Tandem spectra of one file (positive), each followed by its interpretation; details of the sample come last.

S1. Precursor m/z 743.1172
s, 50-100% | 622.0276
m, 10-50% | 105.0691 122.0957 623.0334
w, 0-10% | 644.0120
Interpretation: By mass alone: 122.0957 C8H12N+, 105.0691 C8H9+. Elutes at 42 s.

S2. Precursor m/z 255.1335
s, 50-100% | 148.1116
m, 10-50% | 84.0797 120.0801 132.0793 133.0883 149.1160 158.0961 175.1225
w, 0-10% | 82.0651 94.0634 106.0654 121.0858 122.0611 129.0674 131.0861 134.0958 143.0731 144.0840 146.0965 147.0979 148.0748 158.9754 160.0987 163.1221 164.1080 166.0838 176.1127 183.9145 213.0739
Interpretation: Ion C12H19N2O4+, likely [M+H]+ of C12H18N2O4; structure open. Confidence 0.89. Elutes at 45 s.
Fragment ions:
  82.0651 C5H8N+
  84.0797 C5H10N+
  106.0654 C7H8N+
  120.0801 C8H10N+
  131.0861 C10H11+
  133.0883 C9H11N+•
  134.0958 C9H12N+
  146.0965 C10H12N+
  148.0748 C9H10NO+
  148.1116 C10H14N+
  158.0961 C11H12N+ (CH7NO4 lost)
  163.1221 C10H15N2+ (C2H4O4 lost)
  175.1225 C11H15N2+ (CH4O4 lost)
Chance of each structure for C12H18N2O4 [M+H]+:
  pyrraline, NC(CCCCn1c(C=O)ccc1CO)C(=O)O (30%)
  something else (70%)

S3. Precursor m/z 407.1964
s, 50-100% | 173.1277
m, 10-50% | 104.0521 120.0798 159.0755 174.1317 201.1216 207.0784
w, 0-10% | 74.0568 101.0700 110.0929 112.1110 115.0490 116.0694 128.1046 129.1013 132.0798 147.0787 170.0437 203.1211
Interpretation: By mass alone: 173.1277 C8H17N2O2+, 159.0755 C6H11N2O3+, 132.0798 C9H10N+, 120.0798 C8H10N+, 101.0700 C4H9N2O+. Elutes at 45 s.

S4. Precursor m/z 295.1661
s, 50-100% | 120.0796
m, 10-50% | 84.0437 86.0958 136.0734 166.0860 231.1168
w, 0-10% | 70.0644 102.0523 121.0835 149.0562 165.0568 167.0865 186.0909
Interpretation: Ion C15H23N2O4+, likely [M+H]+ of C15H22N2O4; structure open. Class: Carboxylic acids and derivatives. Confidence 0.77. Elutes at 61 s.
Fragment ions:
  84.0437 C4H6NO+
  86.0958 C5H12N+
  120.0796 C8H10N+
  149.0562 C4H9N2O4+
  166.0860 C9H12NO2+
  186.0909 C12H12NO+
Chance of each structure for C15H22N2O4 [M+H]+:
  H-Leu-Tyr-OH, CC(C)CC(N)C(=O)NC(Cc1ccc(O)cc1)C(=O)O (12%)
  Ile-Tyr, CCC(C)C(N)C(=O)NC(Cc1ccc(O)cc1)C(=O)O (3%)
  something else (85%)

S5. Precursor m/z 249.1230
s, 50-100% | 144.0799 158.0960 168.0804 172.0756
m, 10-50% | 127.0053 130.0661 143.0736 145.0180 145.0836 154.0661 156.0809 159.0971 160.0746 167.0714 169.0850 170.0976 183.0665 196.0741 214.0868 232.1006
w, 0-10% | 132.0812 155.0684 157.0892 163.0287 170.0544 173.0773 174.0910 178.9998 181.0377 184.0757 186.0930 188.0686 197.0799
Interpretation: Ion C13H17N2O3+, likely [M+H]+ of C13H16N2O3; structure open. Confidence 0.81. Elutes at 66 s.
Fragment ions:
  132.0812 C9H10N+
  144.0799 C10H10N+
  156.0809 C11H10N+ (C2H7NO3 lost)
  158.0960 C11H12N+ (C2H5NO3 lost)
  160.0746 C10H10NO+ (C3H7NO2 lost)
  168.0804 C12H10N+ (CH7NO3 lost)
  172.0756 C11H10NO+ (C2H7NO2 lost)
  174.0910 C11H12NO+ (C2H5NO2 lost)
  183.0665 C12H9NO+•
  184.0757 C12H10NO+ (CH7NO2 lost)
  196.0741 C13H10NO+ (2 H2O + NH3 lost)
Chance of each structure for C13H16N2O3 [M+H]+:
  2-amino-3-[2-(2-hydroxyethyl)-1H-indol-3-yl]propanoic acid, NC(Cc1c(CCO)[nH]c2ccccc12)C(=O)O (26%)
  NC(CC12COCC1Nc1ccccc12)C(=O)O (6%)
  NC(CC12CCOC1Nc1ccccc12)C(=O)O (4%)
  NC(CC12OCCC1Nc1ccccc12)C(=O)O (4%)
  something else (60%)

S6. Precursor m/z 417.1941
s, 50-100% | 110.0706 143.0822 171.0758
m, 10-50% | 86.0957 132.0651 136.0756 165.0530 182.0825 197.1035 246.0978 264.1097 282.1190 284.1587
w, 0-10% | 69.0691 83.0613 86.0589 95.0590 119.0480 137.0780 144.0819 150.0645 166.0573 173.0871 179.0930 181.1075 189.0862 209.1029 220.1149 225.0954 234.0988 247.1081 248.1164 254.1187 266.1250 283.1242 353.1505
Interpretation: By mass alone: 171.0758 C7H11N2O3+, 136.0756 C8H10NO+, 132.0651 C5H10NO3+, 110.0706 C5H8N3+, 86.0957 C5H12N+. Elutes at 72 s.

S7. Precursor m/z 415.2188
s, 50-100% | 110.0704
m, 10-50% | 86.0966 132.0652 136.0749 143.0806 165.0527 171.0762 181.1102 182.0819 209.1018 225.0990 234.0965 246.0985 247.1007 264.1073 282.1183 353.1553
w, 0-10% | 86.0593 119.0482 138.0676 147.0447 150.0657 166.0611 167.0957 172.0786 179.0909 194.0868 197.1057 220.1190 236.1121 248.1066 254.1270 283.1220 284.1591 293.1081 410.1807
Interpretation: Ion C18H31N4O7+, likely [M+H]+ of C18H30N4O7; structure open. This scan alone may not settle the call. Confidence 0.91. Elutes at 74 s.
Fragment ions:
  86.0593 C4H8NO+
  86.0966 C5H12N+
  110.0704 C5H8N3+
  119.0482 C8H7O+
  132.0652 C5H10NO3+
  136.0749 C8H10NO+
  143.0806 C6H11N2O2+
  150.0657 C7H8N3O+
  165.0527 C7H7N3O2+•
  166.0611 C7H8N3O2+
  171.0762 C7H11N2O3+
  179.0909 C7H15O5+
  197.1057 C13H13N2+
  225.0990 C11H15NO4+•
  234.0965 C9H16NO6+
  236.1121 C9H18NO6+
  254.1270 C15H16N3O+
  264.1073 C10H18NO7+
  284.1591 C13H22N3O4+
  293.1081 C9H17N4O7+
Chance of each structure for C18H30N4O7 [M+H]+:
  CC(C)CC(NC(=O)CNC(=O)C1CC(O)CN1)C(=O)N1CC(O)CC1C(=O)O (in silico) (7%)
  CC(=O)NC(C)C(=O)NCC(=O)NC(CC(C)C)C(=O)N1CC(O)CC1C(=O)O (in silico) (3%)
  something else (90%)

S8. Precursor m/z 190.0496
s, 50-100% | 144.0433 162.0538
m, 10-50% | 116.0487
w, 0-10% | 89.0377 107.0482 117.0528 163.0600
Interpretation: [M+H]+ of C10H7NO3, probably Kynurenic acid, O=C(O)c1cc(=O)c2ccccc2[nH]1. Class: Quinolines and derivatives. Confidence 0.78. Elutes at 79 s.
Fragment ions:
  89.0377 C7H5+
  116.0487 C8H6N+ (C2H2O3 lost)
  144.0433 C9H6NO+ (CH2O2 lost)
  162.0538 C9H8NO2+ (CO lost)
Chance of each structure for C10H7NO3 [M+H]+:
  Kynurenic acid, O=C(O)c1cc(=O)c2ccccc2[nH]1 (78%)
  8-hydroxy-2-quinolinecarboxylic acid, O=C(O)c1ccc2cccc(O)c2n1 (5%)
  something else (17%)

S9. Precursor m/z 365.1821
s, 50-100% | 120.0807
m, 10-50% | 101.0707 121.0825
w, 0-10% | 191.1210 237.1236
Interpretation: Ion C17H25N4O5+, likely [M+H]+ of C17H24N4O5; structure open. Confidence 0.84. Elutes at 81 s.
Fragment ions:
  101.0707 C4H9N2O+
  120.0807 C8H10N+
  237.1236 C12H17N2O3+
Chance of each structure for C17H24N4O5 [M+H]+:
  CC(N)C(=O)NCC(=O)NC(Cc1ccccc1)C(=O)NC(C)C(=O)O (in silico) (10%)
  something else (90%)

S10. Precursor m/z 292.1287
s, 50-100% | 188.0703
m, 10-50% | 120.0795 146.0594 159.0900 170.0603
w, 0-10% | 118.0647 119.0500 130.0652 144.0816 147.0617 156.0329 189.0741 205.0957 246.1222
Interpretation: [M+H]+ of C14H17N3O4; a weak lead is NC(CO)C(=O)NC(Cc1c[nH]c2ccccc12)C(=O)O or something close to it. Confidence 0.52. Elutes at 84 s.
Fragment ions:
  118.0647 C8H8N+
  120.0795 C8H10N+
  130.0652 C9H8N+
  146.0594 C9H8NO+
  170.0603 C11H8NO+
  188.0703 C11H10NO2+
  205.0957 C11H13N2O2+ (C3H5NO2 lost)
  246.1222 C13H16N3O2+ (CH2O2 lost)
Chance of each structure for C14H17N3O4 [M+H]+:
  NC(CO)C(=O)NC(Cc1c[nH]c2ccccc12)C(=O)O (39%)
  something else (61%)

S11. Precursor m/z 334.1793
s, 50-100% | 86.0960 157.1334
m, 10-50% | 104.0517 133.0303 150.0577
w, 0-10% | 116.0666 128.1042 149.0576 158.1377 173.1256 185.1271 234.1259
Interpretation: [M+H]+ of C14H27N3O4S; a weak lead is Ala-Leu-Met, CSCCC(NC(=O)C(CC(C)C)NC(=O)C(C)N)C(=O)O or something close to it. Confidence 0.51. Elutes at 131 s.
Fragment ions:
  86.0960 C5H12N+
  104.0517 C4H10NS+
  150.0577 C5H12NO2S+
  157.1334 C8H17N2O+
  185.1271 C9H17N2O2+
  234.1259 C9H20N3O2S+
Chance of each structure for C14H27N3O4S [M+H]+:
  Ala-Leu-Met, CSCCC(NC(=O)C(CC(C)C)NC(=O)C(C)N)C(=O)O (20%)
  Ala-Ile-Met, CCC(C)C(NC(=O)C(C)N)C(=O)NC(CCSC)C(=O)O (12%)
  something else (68%)

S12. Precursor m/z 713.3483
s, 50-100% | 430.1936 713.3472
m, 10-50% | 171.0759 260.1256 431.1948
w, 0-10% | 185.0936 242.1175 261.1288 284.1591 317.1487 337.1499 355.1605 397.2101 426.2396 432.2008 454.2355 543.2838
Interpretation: Ion formula probably C30H49N8O12+. Confidence 0.77. Elutes at 138 s.
Fragment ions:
  171.0759 C7H11N2O3+
  284.1591 C13H22N3O4+
  397.2101 C23H29N2O4+
  713.3472 C30H49N8O12+ (precursor)

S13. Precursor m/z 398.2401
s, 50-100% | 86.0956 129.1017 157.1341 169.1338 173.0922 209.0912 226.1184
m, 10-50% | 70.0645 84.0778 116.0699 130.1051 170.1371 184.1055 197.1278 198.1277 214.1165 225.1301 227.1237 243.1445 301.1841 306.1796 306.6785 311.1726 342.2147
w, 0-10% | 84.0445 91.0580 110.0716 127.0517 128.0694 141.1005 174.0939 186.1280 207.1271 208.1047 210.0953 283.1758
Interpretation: By mass alone: 129.1017 C6H13N2O+, 116.0699 C5H10NO2+, 86.0956 C5H12N+, 84.0445 C4H6NO+, 70.0645 C4H8N+. Elutes at 144 s.

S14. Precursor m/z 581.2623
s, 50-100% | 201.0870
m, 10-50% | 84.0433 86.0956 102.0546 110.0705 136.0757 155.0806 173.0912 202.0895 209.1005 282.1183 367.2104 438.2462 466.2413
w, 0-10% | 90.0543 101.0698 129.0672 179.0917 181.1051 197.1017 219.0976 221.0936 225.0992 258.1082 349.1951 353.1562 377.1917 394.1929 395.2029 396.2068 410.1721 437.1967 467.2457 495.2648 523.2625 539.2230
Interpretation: By mass alone: 173.0912 C7H13N2O3+, 136.0757 C8H10NO+, 110.0705 C5H8N3+, 102.0546 C4H8NO2+, 90.0543 C3H8NO2+, 86.0956 C5H12N+. Elutes at 144 s.

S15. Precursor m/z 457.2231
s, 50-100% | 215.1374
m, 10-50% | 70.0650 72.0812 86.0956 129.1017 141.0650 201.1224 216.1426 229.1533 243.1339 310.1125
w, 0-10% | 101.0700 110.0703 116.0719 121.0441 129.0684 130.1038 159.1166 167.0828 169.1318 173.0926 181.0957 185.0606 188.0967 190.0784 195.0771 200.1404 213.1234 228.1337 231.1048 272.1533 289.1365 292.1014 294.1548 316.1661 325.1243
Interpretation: By mass alone: 159.1166 C12H15+, 141.0650 C6H9N2O2+, 129.1017 C6H13N2O+, 110.0703 C5H8N3+, 101.0700 C4H9N2O+, 86.0956 C5H12N+, 72.0812 C4H10N+, 70.0650 C4H8N+. Elutes at 148 s.

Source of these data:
Organism: Acinonyx jubatus
Instrument: maXis
Health: healthy
Material: feces
Project: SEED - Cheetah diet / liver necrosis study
